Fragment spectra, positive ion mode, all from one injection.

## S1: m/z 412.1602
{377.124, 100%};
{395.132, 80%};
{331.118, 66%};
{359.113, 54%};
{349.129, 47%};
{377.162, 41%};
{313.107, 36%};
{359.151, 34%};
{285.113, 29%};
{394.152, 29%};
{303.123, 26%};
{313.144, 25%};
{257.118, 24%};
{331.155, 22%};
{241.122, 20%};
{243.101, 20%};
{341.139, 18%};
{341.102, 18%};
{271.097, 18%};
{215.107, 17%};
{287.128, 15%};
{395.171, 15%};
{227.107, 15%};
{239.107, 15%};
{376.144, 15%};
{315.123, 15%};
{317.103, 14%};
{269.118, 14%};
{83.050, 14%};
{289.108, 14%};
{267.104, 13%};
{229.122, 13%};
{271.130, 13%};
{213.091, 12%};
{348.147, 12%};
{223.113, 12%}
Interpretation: C19H26NO9+; most likely C19H22O9 as [M+NH4]+. No structure assigned. (p = 0.90). RT = 226 s.
Peaks:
- 83.050 C5H7O+
- 213.091 C14H13O2+ (loss of C5H13NO7)
- 215.107 C14H15O2+ (loss of C5H11NO7)
- 223.113 C16H15O+ (loss of C3H11NO8)
- 227.107 C15H15O2+ (loss of C4H11NO7)
- 239.107 C16H15O2+ (loss of C3H11NO7)
- 241.122 C16H17O2+ (loss of C3H9NO7)
- 243.101 C15H15O3+ (loss of C4H11NO6)
- 257.118 C16H17O3+ (loss of C3H9NO6)
- 269.118 C17H17O3+ (loss of C2H9NO6)
- 271.097 C16H15O4+ (loss of C3H11NO5)
- 285.113 C17H17O4+ (loss of C2H9NO5)
- 287.128 C17H19O4+ (loss of C2H7NO5)
- 289.108 C16H17O5+ (loss of C3H9NO4)
- 303.123 C17H19O5+ (loss of C2H7NO4)
- 313.107 C18H17O5+ (loss of CH9NO4)
- 315.123 C18H19O5+ (loss of CH7NO4)
- 317.103 C17H17O6+ (loss of C2H9NO3)
- 331.118 C18H19O6+ (loss of CH7NO3)
- 341.102 C19H17O6+ (loss of H9NO3)
- 349.129 C18H21O7+ (loss of CH5NO2)
- 359.113 C19H19O7+ (loss of 2 H2O + NH3)
- 377.124 C19H21O8+ (loss of H2O + NH3)

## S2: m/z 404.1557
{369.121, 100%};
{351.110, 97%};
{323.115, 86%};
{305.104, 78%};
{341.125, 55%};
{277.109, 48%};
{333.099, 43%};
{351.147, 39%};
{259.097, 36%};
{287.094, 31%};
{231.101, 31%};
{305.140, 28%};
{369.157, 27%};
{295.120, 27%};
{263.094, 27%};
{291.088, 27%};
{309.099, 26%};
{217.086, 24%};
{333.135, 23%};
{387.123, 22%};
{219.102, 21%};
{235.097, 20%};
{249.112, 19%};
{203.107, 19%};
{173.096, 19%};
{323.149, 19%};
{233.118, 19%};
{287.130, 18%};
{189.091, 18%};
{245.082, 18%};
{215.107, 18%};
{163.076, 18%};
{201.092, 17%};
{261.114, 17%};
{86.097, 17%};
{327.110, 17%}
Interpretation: C17H26NO10+; most likely C17H22O10 as [M+NH4]+. No structure assigned. RT = 204 s

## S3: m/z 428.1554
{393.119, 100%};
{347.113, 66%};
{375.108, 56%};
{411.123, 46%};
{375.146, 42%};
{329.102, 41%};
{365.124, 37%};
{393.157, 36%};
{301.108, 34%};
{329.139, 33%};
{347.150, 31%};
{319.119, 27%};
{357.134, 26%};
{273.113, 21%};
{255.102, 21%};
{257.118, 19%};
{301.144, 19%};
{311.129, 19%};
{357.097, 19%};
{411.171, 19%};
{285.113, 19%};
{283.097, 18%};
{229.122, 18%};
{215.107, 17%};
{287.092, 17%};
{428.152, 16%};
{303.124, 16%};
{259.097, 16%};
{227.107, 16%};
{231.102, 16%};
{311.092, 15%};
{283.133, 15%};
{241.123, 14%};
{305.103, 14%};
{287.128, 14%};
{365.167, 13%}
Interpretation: C19H26NO10+; most likely C19H22O10 as [M+NH4]+. No structure assigned. (p = 0.90). RT = 217 s.
Peaks:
- 215.107 C14H15O2+
- 227.107 C15H15O2+
- 229.122 C15H17O2+ (loss of C4H9NO8)
- 231.102 C14H15O3+ (loss of C5H11NO7)
- 241.123 C16H17O2+ (loss of C3H9NO8)
- 255.102 C16H15O3+ (loss of C3H11NO7)
- 257.118 C16H17O3+ (loss of C3H9NO7)
- 259.097 C15H15O4+ (loss of C4H11NO6)
- 273.113 C16H17O4+ (loss of C3H9NO6)
- 283.097 C17H15O4+ (loss of C2H11NO6)
- 283.133 C18H19O3+ (loss of CH7NO7)
- 285.113 C17H17O4+ (loss of C2H9NO6)
- 287.092 C16H15O5+ (loss of C3H11NO5)
- 287.128 C17H19O4+ (loss of C2H7NO6)
- 301.108 C17H17O5+ (loss of C2H9NO5)
- 301.144 C18H21O4+ (loss of CH5NO6)
- 303.124 C17H19O5+ (loss of C2H7NO5)
- 305.103 C16H17O6+ (loss of C3H9NO4)
- 311.092 C18H15O5+ (loss of CH11NO5)
- 319.119 C17H19O6+ (loss of C2H7NO4)
- 329.102 C18H17O6+ (loss of CH9NO4)
- 347.113 C18H19O7+ (loss of CH7NO3)
- 365.124 C18H21O8+ (loss of CH5NO2)
- 375.108 C19H19O8+ (loss of 2 H2O + NH3)
- 393.119 C19H21O9+ (loss of H2O + NH3)
- 428.152 C19H26NO10+ precursor

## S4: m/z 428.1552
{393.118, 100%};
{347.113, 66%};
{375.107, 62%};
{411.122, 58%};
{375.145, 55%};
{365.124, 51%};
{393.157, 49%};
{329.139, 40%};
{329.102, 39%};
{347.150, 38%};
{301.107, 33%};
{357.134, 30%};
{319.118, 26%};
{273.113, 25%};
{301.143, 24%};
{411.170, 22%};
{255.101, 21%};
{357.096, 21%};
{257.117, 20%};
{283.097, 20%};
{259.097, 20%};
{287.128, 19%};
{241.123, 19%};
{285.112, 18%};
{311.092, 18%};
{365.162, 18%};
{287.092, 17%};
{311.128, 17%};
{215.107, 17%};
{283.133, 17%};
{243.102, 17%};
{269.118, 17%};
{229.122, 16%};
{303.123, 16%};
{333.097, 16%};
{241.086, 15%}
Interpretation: C19H26NO10+; most likely C19H22O10 as [M+NH4]+. No structure assigned. (p = 0.90). RT = 225 s.
Peaks:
- 215.107 C14H15O2+
- 229.122 C15H17O2+ (loss of C4H9NO8)
- 241.123 C16H17O2+ (loss of C3H9NO8)
- 243.102 C15H15O3+ (loss of C4H11NO7)
- 255.101 C16H15O3+ (loss of C3H11NO7)
- 257.117 C16H17O3+ (loss of C3H9NO7)
- 259.097 C15H15O4+ (loss of C4H11NO6)
- 269.118 C17H17O3+ (loss of C2H9NO7)
- 273.113 C16H17O4+ (loss of C3H9NO6)
- 283.097 C17H15O4+ (loss of C2H11NO6)
- 283.133 C18H19O3+ (loss of CH7NO7)
- 285.112 C17H17O4+ (loss of C2H9NO6)
- 287.092 C16H15O5+ (loss of C3H11NO5)
- 287.128 C17H19O4+ (loss of C2H7NO6)
- 301.107 C17H17O5+ (loss of C2H9NO5)
- 301.143 C18H21O4+ (loss of CH5NO6)
- 303.123 C17H19O5+ (loss of C2H7NO5)
- 311.092 C18H15O5+ (loss of CH11NO5)
- 319.118 C17H19O6+ (loss of C2H7NO4)
- 329.102 C18H17O6+ (loss of CH9NO4)
- 333.097 C17H17O7+ (loss of C2H9NO3)
- 347.113 C18H19O7+ (loss of CH7NO3)
- 365.124 C18H21O8+ (loss of CH5NO2)
- 393.118 C19H21O9+ (loss of H2O + NH3)

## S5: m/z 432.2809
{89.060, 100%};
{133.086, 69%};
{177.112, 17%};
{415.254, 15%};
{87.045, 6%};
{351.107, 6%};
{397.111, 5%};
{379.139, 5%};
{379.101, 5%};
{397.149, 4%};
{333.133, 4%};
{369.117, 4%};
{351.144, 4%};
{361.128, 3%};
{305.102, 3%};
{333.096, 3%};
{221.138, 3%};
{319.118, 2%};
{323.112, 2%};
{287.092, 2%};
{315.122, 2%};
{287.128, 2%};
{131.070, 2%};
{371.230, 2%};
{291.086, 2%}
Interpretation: [M+NH4]+ of C18H38O10; probably Nonaethylene glycol, OCCOCCOCCOCCOCCOCCOCCOCCOCCO or a near isomer. Class: Organooxygen compounds. (p = 0.85). RT = 221 s.
Possible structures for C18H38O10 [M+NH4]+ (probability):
- Nonaethylene glycol, OCCOCCOCCOCCOCCOCCOCCOCCOCCO, p=47%
- not listed, p=53%
Peaks:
- 87.045 C4H7O2+
- 89.060 C4H9O2+
- 177.112 C8H17O4+
- 415.254 C18H39O10+ (loss of NH3)

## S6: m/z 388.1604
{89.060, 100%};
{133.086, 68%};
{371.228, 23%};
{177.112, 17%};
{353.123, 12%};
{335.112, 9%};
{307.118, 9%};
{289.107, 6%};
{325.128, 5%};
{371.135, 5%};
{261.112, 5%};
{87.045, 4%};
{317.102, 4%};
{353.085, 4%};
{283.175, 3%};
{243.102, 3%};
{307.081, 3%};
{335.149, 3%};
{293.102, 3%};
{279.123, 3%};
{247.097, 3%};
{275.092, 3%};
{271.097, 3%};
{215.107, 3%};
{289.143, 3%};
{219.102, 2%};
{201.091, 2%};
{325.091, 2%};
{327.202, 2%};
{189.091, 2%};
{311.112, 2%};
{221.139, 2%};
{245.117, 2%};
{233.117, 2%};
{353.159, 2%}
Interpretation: C17H26NO9+; most likely C17H22O9 as [M+NH4]+. No structure assigned. (p = 0.85). RT = 209 s.
Peaks:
- 87.045 C4H7O2+
- 89.060 C4H9O2+
- 177.112 C8H17O4+
- 261.112 C15H17O4+ (loss of C2H9NO5)
- 289.107 C16H17O5+ (loss of CH9NO4)
- 307.118 C16H19O6+ (loss of CH7NO3)
- 353.123 C17H21O8+ (loss of H2O + NH3)
- 371.135 C17H23O9+ (loss of NH3)

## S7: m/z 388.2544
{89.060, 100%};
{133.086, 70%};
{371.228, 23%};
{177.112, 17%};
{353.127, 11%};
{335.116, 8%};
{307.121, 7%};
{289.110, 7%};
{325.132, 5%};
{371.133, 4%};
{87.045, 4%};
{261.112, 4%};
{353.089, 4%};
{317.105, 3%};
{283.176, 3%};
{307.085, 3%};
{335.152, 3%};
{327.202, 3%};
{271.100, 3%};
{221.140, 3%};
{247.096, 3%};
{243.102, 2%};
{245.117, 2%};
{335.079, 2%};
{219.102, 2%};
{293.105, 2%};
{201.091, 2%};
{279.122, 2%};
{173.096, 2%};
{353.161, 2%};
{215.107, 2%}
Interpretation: [M+NH4]+ of C16H34O9, probably Octaethylene glycol, OCCOCCOCCOCCOCCOCCOCCOCCO. Class: Organooxygen compounds. (p = 0.88). RT = 207 s.
Possible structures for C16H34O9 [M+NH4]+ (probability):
- Octaethylene glycol, OCCOCCOCCOCCOCCOCCOCCOCCO, p=88%
- not listed, p=12%
Peaks:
- 87.045 C4H7O2+
- 89.060 C4H9O2+ (*CCOCCO)
- 177.112 C8H17O4+ (*CCOCCOCCOCCO)
- 371.228 C16H35O9+ (loss of NH3)

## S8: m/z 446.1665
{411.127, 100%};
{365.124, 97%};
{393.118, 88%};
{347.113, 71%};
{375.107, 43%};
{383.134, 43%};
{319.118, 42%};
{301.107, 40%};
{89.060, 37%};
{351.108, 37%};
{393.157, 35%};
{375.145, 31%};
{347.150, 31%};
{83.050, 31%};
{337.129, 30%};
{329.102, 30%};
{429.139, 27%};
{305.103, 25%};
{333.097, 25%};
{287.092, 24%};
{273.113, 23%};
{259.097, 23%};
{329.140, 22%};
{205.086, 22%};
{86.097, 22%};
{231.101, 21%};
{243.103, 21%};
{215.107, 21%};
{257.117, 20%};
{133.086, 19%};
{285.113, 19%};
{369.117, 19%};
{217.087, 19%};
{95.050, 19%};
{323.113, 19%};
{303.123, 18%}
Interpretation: Ion formula C19H28NO11+; adduct and structure open. (p = 0.95). RT = 218 s.
Peaks:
- 83.050 C5H7O+
- 89.060 C4H9O2+
- 95.050 C6H7O+
- 205.086 C12H13O3+
- 215.107 C14H15O2+
- 217.087 C13H13O3+
- 243.103 C15H15O3+
- 257.117 C16H17O3+ (loss of C3H11NO8)
- 273.113 C16H17O4+ (loss of C3H11NO7)
- 285.113 C17H17O4+ (loss of C2H11NO7)
- 287.092 C16H15O5+ (loss of C3H13NO6)
- 301.107 C17H17O5+ (loss of C2H11NO6)
- 303.123 C17H19O5+ (loss of C2H9NO6)
- 305.103 C16H17O6+ (loss of C3H11NO5)
- 319.118 C17H19O6+ (loss of C2H9NO5)
- 323.113 C16H19O7+ (loss of C3H9NO4)
- 329.102 C18H17O6+ (loss of CH11NO5)
- 333.097 C17H17O7+ (loss of C2H11NO4)
- 337.129 C17H21O7+ (loss of C2H7NO4)
- 347.113 C18H19O7+ (loss of CH9NO4)
- 351.108 C17H19O8+ (loss of C2H9NO3)
- 365.124 C18H21O8+ (loss of CH7NO3)
- 375.107 C19H19O8+ (loss of H9NO3)
- 383.134 C18H23O9+ (loss of CH5NO2)
- 429.139 C19H25O11+ (loss of NH3)

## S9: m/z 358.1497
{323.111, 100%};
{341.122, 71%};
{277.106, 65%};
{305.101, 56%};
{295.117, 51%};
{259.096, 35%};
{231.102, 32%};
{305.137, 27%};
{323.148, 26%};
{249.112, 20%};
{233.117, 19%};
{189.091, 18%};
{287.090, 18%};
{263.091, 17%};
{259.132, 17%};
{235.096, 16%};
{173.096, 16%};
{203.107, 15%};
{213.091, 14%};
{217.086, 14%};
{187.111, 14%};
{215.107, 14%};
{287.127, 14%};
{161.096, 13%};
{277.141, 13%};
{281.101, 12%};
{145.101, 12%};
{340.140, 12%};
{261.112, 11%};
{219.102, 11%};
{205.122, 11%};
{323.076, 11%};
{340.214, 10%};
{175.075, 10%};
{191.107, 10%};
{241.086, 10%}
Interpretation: Ion formula C16H24NO8+; adduct and structure open. A better scan would help confirm this. RT = 212 s

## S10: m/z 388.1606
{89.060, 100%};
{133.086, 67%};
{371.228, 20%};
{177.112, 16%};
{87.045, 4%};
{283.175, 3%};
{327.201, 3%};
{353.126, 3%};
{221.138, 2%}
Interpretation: C17H26NO9+; most likely C17H22O9 as [M+NH4]+. No structure assigned. (p = 0.87). RT = 215 s.
Peaks:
- 87.045 C4H7O2+
- 89.060 C4H9O2+
- 177.112 C8H17O4+

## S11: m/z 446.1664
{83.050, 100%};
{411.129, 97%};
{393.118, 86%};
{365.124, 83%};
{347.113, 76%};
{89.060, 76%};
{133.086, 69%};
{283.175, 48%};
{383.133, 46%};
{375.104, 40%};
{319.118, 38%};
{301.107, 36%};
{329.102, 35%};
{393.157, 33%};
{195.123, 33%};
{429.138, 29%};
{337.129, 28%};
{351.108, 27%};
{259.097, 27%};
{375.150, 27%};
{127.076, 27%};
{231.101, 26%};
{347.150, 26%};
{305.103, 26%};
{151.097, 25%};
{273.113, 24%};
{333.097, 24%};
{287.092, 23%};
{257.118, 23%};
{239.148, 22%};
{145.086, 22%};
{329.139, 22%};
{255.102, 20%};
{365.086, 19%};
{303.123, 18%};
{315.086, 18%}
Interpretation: C19H28NO11+; most likely C19H24O11 as [M+NH4]+. No structure assigned. A better scan would help confirm this. (p = 0.88). RT = 209 s.
Peaks:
- 83.050 C5H7O+
- 89.060 C4H9O2+
- 127.076 C7H11O2+
- 151.097 C6H15O4+
- 195.123 C8H19O5+
- 255.102 C16H15O3+ (loss of C3H13NO8)
- 257.118 C16H17O3+ (loss of C3H11NO8)
- 273.113 C16H17O4+ (loss of C3H11NO7)
- 287.092 C16H15O5+ (loss of C3H13NO6)
- 301.107 C17H17O5+ (loss of C2H11NO6)
- 303.123 C17H19O5+ (loss of C2H9NO6)
- 305.103 C16H17O6+ (loss of C3H11NO5)
- 319.118 C17H19O6+ (loss of C2H9NO5)
- 329.102 C18H17O6+ (loss of CH11NO5)
- 333.097 C17H17O7+ (loss of C2H11NO4)
- 337.129 C17H21O7+ (loss of C2H7NO4)
- 347.113 C18H19O7+ (loss of CH9NO4)
- 351.108 C17H19O8+ (loss of C2H9NO3)
- 365.124 C18H21O8+ (loss of CH7NO3)
- 383.133 C18H23O9+ (loss of CH5NO2)
- 393.118 C19H21O9+ (loss of 2 H2O + NH3)
- 411.129 C19H23O10+ (loss of H2O + NH3)

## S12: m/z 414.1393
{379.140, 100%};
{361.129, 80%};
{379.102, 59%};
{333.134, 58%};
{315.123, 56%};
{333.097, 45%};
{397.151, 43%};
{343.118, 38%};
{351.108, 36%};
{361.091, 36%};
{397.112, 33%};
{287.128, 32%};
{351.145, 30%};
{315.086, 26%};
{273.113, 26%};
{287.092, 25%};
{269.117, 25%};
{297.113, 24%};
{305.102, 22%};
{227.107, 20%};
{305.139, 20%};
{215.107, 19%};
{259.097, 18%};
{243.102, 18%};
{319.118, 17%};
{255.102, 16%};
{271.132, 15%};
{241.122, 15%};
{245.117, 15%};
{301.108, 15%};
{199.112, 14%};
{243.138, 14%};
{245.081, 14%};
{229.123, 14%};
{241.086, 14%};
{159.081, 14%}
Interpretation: C18H24NO10+; most likely C18H20O10 as [M+NH4]+. No structure assigned. (p = 0.92). RT = 213 s.
Peaks:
- 159.081 C11H11O+
- 199.112 C14H15O+
- 215.107 C14H15O2+ (loss of C4H9NO8)
- 227.107 C15H15O2+ (loss of C3H9NO8)
- 229.123 C15H17O2+ (loss of C3H7NO8)
- 241.086 C15H13O3+ (loss of C3H11NO7)
- 241.122 C16H17O2+ (loss of C2H7NO8)
- 243.102 C15H15O3+ (loss of C3H9NO7)
- 243.138 C16H19O2+ (loss of C2H5NO8)
- 245.081 C14H13O4+ (loss of C4H11NO6)
- 245.117 C15H17O3+ (loss of C3H7NO7)
- 255.102 C16H15O3+ (loss of C2H9NO7)
- 259.097 C15H15O4+ (loss of C3H9NO6)
- 269.117 C17H17O3+ (loss of CH7NO7)
- 273.113 C16H17O4+ (loss of C2H7NO6)
- 287.092 C16H15O5+ (loss of C2H9NO5)
- 287.128 C17H19O4+ (loss of CH5NO6)
- 301.108 C17H17O5+ (loss of CH7NO5)
- 305.102 C16H17O6+ (loss of C2H7NO4)
- 305.139 C17H21O5+ (loss of CH3NO5)
- 315.086 C17H15O6+ (loss of CH9NO4)
- 319.118 C17H19O6+ (loss of CH5NO4)
- 333.097 C17H17O7+ (loss of CH7NO3)
- 351.108 C17H19O8+ (loss of CH5NO2)

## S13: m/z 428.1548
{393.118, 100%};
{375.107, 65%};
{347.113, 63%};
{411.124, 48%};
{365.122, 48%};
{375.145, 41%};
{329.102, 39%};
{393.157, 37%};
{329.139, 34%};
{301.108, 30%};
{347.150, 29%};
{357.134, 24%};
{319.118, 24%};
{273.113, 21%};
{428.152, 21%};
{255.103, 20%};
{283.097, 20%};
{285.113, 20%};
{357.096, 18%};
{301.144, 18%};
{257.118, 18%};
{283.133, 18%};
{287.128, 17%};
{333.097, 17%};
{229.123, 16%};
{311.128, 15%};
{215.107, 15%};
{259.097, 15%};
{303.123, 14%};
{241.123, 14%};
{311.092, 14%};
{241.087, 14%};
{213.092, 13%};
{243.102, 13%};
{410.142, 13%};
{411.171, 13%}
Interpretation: C19H26NO10+; most likely C19H22O10 as [M+NH4]+. No structure assigned. (p = 0.90). RT = 211 s.
Peaks:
- 213.092 C14H13O2+
- 215.107 C14H15O2+
- 229.123 C15H17O2+ (loss of C4H9NO8)
- 241.123 C16H17O2+ (loss of C3H9NO8)
- 243.102 C15H15O3+ (loss of C4H11NO7)
- 255.103 C16H15O3+ (loss of C3H11NO7)
- 257.118 C16H17O3+ (loss of C3H9NO7)
- 259.097 C15H15O4+ (loss of C4H11NO6)
- 273.113 C16H17O4+ (loss of C3H9NO6)
- 283.097 C17H15O4+ (loss of C2H11NO6)
- 283.133 C18H19O3+ (loss of CH7NO7)
- 285.113 C17H17O4+ (loss of C2H9NO6)
- 287.128 C17H19O4+ (loss of C2H7NO6)
- 301.108 C17H17O5+ (loss of C2H9NO5)
- 301.144 C18H21O4+ (loss of CH5NO6)
- 303.123 C17H19O5+ (loss of C2H7NO5)
- 311.092 C18H15O5+ (loss of CH11NO5)
- 319.118 C17H19O6+ (loss of C2H7NO4)
- 329.102 C18H17O6+ (loss of CH9NO4)
- 333.097 C17H17O7+ (loss of C2H9NO3)
- 347.113 C18H19O7+ (loss of CH7NO3)
- 375.107 C19H19O8+ (loss of 2 H2O + NH3)
- 393.118 C19H21O9+ (loss of H2O + NH3)
- 428.152 C19H26NO10+ precursor

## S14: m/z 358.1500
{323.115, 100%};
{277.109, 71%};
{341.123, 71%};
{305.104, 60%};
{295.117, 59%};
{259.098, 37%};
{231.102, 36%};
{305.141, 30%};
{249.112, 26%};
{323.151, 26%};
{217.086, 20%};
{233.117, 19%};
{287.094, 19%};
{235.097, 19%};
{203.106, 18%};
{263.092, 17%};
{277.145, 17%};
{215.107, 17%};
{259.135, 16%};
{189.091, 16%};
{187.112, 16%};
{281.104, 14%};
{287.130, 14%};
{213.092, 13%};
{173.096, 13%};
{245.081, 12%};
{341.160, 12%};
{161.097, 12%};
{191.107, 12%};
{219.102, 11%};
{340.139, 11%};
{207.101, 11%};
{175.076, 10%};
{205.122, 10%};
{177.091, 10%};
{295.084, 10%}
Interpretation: C16H24NO8+; most likely C16H20O8 as [M+NH4]+. No structure assigned. RT = 219 s

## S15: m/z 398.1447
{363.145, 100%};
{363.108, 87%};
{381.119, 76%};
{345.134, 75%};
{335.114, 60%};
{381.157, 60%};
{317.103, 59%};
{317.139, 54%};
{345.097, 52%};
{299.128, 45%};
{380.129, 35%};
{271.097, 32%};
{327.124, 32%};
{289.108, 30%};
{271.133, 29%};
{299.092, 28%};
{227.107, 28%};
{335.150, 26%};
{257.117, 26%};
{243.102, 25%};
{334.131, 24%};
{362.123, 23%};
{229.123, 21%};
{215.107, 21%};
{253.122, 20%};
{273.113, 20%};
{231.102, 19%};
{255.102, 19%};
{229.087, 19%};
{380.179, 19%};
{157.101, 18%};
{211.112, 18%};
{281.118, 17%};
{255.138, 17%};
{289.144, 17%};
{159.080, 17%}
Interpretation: Ion formula C18H24NO9+; adduct and structure open. (p = 0.95). RT = 220 s.
Peaks:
- 157.101 C12H13+
- 159.080 C11H11O+
- 211.112 C15H15O+ (loss of C3H9NO8)
- 215.107 C14H15O2+ (loss of C4H9NO7)
- 227.107 C15H15O2+ (loss of C3H9NO7)
- 229.087 C14H13O3+ (loss of C4H11NO6)
- 229.123 C15H17O2+ (loss of C3H7NO7)
- 231.102 C14H15O3+ (loss of C4H9NO6)
- 243.102 C15H15O3+ (loss of C3H9NO6)
- 253.122 C17H17O2+ (loss of CH7NO7)
- 255.102 C16H15O3+ (loss of C2H9NO6)
- 255.138 C17H19O2+ (loss of CH5NO7)
- 257.117 C16H17O3+ (loss of C2H7NO6)
- 271.097 C16H15O4+ (loss of C2H9NO5)
- 271.133 C17H19O3+ (loss of CH5NO6)
- 273.113 C16H17O4+ (loss of C2H7NO5)
- 289.108 C16H17O5+ (loss of C2H7NO4)
- 289.144 C17H21O4+ (loss of CH3NO5)
- 299.092 C17H15O5+ (loss of CH9NO4)
- 317.103 C17H17O6+ (loss of CH7NO3)
- 335.114 C17H19O7+ (loss of CH5NO2)
- 345.097 C18H17O7+ (loss of 2 H2O + NH3)
- 363.108 C18H19O8+ (loss of H2O + NH3)
- 381.119 C18H21O9+ (loss of NH3)

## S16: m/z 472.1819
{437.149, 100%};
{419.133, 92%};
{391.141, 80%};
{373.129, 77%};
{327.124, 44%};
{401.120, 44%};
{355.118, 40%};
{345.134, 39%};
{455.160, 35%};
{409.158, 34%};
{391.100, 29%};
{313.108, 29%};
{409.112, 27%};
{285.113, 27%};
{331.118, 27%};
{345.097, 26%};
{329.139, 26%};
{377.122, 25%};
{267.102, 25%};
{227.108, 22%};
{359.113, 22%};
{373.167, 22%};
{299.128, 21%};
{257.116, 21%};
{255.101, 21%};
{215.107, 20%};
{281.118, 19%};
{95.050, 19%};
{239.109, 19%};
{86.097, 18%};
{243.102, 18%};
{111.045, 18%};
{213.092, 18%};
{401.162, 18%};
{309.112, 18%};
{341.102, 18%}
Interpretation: Ion formula C21H30NO11+; adduct and structure open. RT = 220 s

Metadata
Source given for the study: environmental samples
Mass spectrometer: Q Exactive
Preparation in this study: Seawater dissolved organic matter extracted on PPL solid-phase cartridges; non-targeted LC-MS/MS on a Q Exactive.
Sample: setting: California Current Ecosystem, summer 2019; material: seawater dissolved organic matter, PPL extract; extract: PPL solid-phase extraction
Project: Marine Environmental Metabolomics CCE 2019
